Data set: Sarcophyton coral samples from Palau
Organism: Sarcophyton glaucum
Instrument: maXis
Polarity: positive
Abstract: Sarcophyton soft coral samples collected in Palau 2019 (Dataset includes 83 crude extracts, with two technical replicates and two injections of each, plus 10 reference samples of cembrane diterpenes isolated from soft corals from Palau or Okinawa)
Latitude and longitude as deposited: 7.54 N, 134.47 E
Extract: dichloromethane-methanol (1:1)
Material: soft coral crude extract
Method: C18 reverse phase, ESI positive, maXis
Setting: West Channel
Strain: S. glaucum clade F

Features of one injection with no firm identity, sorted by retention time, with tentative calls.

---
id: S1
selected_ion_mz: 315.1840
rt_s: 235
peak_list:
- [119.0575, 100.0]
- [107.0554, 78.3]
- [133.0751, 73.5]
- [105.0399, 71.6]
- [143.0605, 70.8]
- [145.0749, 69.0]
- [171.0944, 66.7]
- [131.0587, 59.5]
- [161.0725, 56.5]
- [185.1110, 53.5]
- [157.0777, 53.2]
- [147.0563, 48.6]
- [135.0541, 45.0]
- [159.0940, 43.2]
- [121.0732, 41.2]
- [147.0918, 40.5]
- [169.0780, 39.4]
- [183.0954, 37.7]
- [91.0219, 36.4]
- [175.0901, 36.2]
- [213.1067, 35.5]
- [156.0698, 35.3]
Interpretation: By mass alone: 147.0918 C9H11N2+, 143.0605 C9H7N2+. No formula scored well. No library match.

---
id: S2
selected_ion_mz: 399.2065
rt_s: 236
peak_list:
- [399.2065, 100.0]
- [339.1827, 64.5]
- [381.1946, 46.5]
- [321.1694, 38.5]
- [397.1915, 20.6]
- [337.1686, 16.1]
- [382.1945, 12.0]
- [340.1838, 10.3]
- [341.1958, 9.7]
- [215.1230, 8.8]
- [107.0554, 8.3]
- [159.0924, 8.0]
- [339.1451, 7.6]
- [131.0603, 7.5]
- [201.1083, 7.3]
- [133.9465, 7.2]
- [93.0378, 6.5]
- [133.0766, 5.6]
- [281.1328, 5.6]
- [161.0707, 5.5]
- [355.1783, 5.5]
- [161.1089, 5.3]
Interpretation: Losses from the precursor: H2O to 381.1946. By mass alone: 133.0766 C8H9N2+, 131.0603 C8H7N2+. No formula scored well. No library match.

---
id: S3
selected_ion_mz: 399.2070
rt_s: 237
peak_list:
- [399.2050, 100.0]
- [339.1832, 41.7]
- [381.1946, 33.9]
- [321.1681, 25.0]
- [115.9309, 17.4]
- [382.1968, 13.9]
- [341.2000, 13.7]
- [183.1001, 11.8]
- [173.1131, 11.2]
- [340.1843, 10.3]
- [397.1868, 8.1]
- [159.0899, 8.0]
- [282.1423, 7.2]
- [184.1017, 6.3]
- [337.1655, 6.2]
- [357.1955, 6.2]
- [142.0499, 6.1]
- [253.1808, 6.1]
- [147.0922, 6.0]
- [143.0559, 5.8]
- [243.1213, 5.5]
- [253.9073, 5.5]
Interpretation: Losses from the precursor: H2O to 381.1946, C2H2O to 357.1955. By mass alone: 147.0922 C9H11N2+, 142.0499 C6H8NO3+. No formula scored well. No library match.

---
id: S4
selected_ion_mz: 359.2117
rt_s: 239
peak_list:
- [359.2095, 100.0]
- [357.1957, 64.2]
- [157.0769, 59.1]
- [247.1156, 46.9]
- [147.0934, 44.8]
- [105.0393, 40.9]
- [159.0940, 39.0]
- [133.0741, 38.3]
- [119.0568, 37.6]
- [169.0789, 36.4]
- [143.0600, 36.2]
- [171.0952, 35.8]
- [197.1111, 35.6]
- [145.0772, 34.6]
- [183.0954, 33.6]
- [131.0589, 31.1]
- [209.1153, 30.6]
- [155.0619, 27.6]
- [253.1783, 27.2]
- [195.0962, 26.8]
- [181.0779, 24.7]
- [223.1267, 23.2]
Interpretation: By mass alone: 143.0600 C9H7N2+. No formula scored well. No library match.

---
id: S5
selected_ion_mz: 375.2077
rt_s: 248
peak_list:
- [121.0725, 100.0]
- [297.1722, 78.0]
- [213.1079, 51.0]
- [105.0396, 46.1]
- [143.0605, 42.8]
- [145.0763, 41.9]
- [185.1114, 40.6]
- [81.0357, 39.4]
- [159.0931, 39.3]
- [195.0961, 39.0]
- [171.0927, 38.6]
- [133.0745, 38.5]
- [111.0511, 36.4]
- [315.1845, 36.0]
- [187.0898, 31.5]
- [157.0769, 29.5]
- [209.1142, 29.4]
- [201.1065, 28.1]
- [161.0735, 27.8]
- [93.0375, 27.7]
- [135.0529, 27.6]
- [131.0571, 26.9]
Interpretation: By mass alone: 145.0763 C9H9N2+, 143.0605 C9H7N2+. No formula scored well. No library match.

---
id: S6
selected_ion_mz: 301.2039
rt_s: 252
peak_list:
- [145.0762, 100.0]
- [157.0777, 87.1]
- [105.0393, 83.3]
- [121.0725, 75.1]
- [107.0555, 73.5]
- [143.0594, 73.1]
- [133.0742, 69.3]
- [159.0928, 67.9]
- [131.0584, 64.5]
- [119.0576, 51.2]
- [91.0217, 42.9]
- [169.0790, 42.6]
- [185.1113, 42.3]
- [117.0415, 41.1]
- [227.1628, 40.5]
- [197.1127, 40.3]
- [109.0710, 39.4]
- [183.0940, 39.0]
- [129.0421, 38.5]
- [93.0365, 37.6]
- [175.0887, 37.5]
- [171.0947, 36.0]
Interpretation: By mass alone: 145.0762 C9H9N2+. No formula scored well. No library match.

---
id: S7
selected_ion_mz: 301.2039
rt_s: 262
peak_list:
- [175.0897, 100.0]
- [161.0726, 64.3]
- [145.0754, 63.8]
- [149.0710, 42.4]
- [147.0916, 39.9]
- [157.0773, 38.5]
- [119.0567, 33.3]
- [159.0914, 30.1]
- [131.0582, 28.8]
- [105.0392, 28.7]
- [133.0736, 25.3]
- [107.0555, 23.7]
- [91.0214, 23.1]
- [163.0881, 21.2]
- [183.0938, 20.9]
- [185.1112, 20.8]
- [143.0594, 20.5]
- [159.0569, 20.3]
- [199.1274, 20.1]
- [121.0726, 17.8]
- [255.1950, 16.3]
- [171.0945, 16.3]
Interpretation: By mass alone: 159.0914 C10H11N2+, 147.0916 C9H11N2+. Often a marker: 159.0914 (tryptophan immonium); isomers are possible. No formula scored well. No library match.

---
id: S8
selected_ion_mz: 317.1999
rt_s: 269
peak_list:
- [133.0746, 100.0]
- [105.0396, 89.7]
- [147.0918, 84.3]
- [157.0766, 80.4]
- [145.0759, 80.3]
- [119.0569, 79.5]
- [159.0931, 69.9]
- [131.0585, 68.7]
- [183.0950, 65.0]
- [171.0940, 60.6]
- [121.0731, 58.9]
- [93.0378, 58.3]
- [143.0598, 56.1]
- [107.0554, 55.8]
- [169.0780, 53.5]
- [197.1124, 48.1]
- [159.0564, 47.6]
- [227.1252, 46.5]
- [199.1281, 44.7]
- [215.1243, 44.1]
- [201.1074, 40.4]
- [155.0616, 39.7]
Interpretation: By mass alone: 157.0766 C10H9N2+, 147.0918 C9H11N2+, 145.0759 C9H9N2+, 143.0598 C9H7N2+. No formula scored well. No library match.

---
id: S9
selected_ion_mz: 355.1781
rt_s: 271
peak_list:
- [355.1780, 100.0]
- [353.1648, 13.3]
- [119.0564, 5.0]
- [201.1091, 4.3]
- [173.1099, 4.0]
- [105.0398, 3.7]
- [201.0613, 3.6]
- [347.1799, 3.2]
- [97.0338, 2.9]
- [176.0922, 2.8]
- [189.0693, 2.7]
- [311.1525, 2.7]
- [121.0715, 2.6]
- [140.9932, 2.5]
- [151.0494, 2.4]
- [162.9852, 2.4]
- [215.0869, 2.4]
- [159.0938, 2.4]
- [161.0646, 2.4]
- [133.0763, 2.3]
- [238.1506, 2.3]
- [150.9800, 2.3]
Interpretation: By mass alone: 133.0763 C8H9N2+. No formula scored well. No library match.

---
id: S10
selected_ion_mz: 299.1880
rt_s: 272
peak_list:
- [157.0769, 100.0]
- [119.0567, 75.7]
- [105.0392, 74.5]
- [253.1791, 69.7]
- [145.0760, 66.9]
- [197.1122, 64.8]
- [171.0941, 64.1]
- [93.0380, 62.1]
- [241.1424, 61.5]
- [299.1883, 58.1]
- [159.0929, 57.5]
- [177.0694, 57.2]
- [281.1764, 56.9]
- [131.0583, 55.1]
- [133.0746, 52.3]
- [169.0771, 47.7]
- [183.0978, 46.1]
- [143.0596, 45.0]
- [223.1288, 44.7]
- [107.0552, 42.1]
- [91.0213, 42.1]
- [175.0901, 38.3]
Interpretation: Losses from the precursor: H2O to 281.1764. By mass alone: 145.0760 C9H9N2+. No formula scored well. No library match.

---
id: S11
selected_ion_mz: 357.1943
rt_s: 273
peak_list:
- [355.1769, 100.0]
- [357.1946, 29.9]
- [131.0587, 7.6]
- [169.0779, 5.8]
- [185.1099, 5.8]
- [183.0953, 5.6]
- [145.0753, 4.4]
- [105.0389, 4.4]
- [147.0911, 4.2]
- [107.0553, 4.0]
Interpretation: Ranked ion formulas (unconfirmed): C17H30N2O4P+ (37% of fragment height). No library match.

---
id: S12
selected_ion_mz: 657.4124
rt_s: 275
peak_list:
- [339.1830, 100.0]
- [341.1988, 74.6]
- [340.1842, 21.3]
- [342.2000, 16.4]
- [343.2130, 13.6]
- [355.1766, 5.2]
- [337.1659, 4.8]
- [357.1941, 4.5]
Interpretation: Ranked ion formulas (unconfirmed): C37H57N2O8+ (89% of fragment height). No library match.

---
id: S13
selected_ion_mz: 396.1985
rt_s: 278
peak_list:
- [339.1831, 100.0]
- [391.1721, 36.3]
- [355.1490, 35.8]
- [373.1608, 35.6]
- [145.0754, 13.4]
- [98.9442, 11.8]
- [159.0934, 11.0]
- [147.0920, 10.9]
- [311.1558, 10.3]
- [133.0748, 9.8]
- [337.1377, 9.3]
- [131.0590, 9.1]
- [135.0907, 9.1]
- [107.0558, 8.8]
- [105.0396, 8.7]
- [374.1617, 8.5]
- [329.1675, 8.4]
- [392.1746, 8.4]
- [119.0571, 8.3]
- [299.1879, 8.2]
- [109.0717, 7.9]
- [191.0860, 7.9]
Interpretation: By mass alone: 147.0920 C9H11N2+. No formula scored well. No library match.

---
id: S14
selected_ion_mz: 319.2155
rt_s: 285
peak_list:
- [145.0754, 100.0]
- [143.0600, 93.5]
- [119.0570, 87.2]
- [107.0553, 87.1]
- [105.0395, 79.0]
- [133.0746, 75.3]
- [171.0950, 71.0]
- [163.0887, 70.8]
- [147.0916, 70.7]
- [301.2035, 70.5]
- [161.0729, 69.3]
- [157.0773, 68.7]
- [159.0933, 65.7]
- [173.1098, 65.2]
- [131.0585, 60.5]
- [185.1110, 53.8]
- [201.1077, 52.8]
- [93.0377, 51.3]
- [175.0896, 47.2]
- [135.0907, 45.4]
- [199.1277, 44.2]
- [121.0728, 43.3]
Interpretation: Losses from the precursor: H2O to 301.2035. By mass alone: 147.0916 C9H11N2+, 145.0754 C9H9N2+, 143.0600 C9H7N2+. No formula scored well. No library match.

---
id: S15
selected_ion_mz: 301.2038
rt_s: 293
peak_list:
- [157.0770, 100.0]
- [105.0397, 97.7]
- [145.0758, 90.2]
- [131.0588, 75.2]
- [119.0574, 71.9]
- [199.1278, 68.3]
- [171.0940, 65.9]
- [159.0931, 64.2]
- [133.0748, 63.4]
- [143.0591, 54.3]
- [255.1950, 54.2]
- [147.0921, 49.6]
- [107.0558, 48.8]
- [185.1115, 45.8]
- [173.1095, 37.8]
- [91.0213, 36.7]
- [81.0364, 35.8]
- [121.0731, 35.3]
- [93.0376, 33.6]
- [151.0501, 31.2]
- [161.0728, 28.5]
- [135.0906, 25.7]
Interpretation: By mass alone: 147.0921 C9H11N2+, 145.0758 C9H9N2+. No formula scored well. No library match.

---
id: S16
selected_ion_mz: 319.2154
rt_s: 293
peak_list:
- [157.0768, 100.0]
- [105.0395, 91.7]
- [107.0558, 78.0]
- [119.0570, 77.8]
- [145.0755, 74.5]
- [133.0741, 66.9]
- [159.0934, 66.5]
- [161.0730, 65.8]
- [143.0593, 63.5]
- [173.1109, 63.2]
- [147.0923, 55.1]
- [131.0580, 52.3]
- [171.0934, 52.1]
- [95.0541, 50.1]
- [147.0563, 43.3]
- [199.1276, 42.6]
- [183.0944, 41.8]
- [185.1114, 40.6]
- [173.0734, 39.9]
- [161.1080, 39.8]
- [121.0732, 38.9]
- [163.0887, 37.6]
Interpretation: By mass alone: 145.0755 C9H9N2+. No formula scored well. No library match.

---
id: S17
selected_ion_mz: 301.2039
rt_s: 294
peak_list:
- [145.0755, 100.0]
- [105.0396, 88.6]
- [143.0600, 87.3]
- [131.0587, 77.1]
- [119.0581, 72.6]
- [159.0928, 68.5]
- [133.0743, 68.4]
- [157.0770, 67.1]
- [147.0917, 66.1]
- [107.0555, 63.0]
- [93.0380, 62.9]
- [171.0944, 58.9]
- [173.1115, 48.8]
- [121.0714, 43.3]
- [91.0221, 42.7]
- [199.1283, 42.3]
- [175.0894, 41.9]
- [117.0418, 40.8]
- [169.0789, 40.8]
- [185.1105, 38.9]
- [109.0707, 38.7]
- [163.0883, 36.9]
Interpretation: By mass alone: 147.0917 C9H11N2+, 143.0600 C9H7N2+. No formula scored well. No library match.

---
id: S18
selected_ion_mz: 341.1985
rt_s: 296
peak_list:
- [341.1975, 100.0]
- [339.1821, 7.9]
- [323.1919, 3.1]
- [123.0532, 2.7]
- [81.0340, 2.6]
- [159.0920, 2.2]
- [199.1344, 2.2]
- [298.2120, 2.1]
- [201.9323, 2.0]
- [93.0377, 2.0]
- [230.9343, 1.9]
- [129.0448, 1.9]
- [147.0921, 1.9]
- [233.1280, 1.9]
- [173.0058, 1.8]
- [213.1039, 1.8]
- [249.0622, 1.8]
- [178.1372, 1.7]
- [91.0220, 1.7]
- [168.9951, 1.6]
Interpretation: By mass alone: 159.0920 C10H11N2+, 147.0921 C9H11N2+, 129.0448 C8H5N2+, 81.0340 C5H5O+. Often a marker: 159.0920 (tryptophan immonium); isomers are possible. No formula scored well. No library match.

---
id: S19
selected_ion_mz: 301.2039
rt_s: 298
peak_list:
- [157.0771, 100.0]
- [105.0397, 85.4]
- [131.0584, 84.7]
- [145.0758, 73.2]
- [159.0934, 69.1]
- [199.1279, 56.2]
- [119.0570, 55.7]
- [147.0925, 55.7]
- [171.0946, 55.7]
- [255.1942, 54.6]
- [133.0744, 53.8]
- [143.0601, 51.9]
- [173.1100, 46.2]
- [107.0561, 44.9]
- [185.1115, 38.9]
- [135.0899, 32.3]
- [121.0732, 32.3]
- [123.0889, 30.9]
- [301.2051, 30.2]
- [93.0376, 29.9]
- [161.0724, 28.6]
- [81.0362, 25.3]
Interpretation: By mass alone: 145.0758 C9H9N2+, 143.0601 C9H7N2+. No formula scored well. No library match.

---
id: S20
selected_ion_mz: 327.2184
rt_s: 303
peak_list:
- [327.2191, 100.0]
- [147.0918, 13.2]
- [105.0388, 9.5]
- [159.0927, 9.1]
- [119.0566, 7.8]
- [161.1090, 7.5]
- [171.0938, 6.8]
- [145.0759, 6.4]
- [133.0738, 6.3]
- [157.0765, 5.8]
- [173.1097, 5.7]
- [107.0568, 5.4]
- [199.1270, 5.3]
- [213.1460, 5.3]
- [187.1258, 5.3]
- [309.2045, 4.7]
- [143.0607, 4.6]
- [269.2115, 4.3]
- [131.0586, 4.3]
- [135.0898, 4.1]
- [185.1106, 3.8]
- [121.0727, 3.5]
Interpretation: By mass alone: 157.0765 C10H9N2+, 147.0918 C9H11N2+, 145.0759 C9H9N2+, 143.0607 C9H7N2+. No formula scored well. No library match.

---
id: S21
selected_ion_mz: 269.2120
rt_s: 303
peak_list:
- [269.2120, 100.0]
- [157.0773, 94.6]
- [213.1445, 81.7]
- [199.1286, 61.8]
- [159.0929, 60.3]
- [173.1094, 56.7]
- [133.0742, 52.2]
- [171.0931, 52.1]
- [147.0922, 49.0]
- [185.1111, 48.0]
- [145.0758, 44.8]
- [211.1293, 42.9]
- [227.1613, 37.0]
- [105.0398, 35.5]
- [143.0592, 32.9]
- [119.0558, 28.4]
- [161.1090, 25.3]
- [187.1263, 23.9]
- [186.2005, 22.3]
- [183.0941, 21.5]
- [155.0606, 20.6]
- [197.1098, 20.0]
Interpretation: No formula scored well. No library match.

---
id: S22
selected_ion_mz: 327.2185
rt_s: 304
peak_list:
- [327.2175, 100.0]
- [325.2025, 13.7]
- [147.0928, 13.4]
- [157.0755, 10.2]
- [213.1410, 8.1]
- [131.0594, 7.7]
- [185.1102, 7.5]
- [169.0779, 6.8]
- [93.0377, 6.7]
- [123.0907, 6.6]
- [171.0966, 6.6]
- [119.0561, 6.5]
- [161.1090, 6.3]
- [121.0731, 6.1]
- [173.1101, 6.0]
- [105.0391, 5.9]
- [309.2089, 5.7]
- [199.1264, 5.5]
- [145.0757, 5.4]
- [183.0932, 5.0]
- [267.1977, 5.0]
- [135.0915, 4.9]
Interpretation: Best ion formula, uncertain: C19H27N4O+.
